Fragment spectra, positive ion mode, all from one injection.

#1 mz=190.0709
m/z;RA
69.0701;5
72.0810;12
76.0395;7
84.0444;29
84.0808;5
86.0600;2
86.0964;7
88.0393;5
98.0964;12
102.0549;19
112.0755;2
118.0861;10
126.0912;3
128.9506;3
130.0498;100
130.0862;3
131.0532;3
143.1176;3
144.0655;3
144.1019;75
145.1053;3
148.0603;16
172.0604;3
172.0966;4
Tentatively N-acetyl-dl-glutamic acid, CC(=O)NC(CCC(=O)O)C(=O)O or a related isomer (C7H11NO5, [M+H]+). Likely class: Carboxylic acids and derivatives. Confidence 0.60. Observed at 0.4 min.
Assigned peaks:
- 148.0603: C5H10NO4+ (C2H2O lost)
- 130.0498: C5H8NO3+ (C2H4O2 lost)
- 118.0861: C5H12NO2+ (C2O3 lost)
- 102.0549: C4H8NO2+ (C3H4O3 lost)
- 88.0393: C3H6NO2+
- 84.0808: C5H10N+
- 84.0444: C4H6NO+
- 76.0395: C2H6NO2+
- 72.0810: C4H10N+
- 69.0701: C5H9+
Possible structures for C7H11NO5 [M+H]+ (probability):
- 0.46 N-acetyl-dl-glutamic acid, CC(=O)NC(CCC(=O)O)C(=O)O
- 0.54 none of these

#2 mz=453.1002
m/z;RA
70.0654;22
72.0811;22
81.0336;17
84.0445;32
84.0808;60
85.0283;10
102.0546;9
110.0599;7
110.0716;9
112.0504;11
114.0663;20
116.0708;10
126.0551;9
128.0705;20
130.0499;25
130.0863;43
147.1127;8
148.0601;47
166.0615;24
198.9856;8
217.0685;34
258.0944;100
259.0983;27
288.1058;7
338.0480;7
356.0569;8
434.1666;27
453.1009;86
By mass alone: 147.1127 C6H15N2O2+, 130.0499 C5H8NO3+, 126.0551 C6H8NO2+, 116.0708 C5H10NO2+, 112.0504 C4H6N3O+, 102.0546 C4H8NO2+, 85.0283 C4H5O2+, 84.0808 C5H10N+, 84.0445 C4H6NO+, 81.0336 C5H5O+, 72.0811 C4H10N+, 70.0654 C4H8N+. Formula: undetermined. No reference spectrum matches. Observed at 0.3 min.

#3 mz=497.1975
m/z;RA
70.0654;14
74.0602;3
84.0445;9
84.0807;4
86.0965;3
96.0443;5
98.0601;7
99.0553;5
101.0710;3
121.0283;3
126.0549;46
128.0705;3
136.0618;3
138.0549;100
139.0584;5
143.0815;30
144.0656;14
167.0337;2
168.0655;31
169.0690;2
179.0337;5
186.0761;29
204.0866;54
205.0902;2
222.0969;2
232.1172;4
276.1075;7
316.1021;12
[M+H]+ of C19H32N2O13; probably (NAG)(NAM)-None, CC(=O)NC1C(OC2C(CO)OC(O)C(NC(C)=O)C2OC(C)C(=O)O)OC(CO)C(O)C1O or a near isomer. Likely class: Organooxygen compounds. Confidence 0.75. Observed at 0.4 min.
Assigned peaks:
- 316.1021: C13H18NO8+
- 276.1075: C11H18NO7+
- 204.0866: C8H14NO5+
- 186.0761: C8H12NO4+
- 179.0337: C9H7O4+
- 168.0655: C8H10NO3+
- 144.0656: C6H10NO3+
- 143.0815: C6H11N2O2+
- 138.0549: C7H8NO2+
- 126.0549: C6H8NO2+
- 99.0553: C4H7N2O+
- 98.0601: C5H8NO+
- 96.0443: C5H6NO+
- 84.0807: C5H10N+
- 84.0445: C4H6NO+
- 70.0654: C4H8N+
Possible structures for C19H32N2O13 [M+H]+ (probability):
- 0.23 (NAG)(NAM)-None, CC(=O)NC1C(OC2C(CO)OC(O)C(NC(C)=O)C2OC(C)C(=O)O)OC(CO)C(O)C1O
- 0.15 beta-MurNAc-(1->4)-GlcpNAc, CC(=O)NC1C(O)OC(CO)C(OC2OC(CO)C(O)C(OC(C)C(=O)O)C2NC(C)=O)C1O
- 0.62 none of these

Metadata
Organism or sample type: Mus musculus
Mass spectrometer: Q Exactive
Preparation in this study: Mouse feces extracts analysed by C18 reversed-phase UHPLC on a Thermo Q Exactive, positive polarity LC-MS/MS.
Genotype: wild type
Medium: normal chow diet
Material: feces
Dataset: SEED - Fpr1
Repository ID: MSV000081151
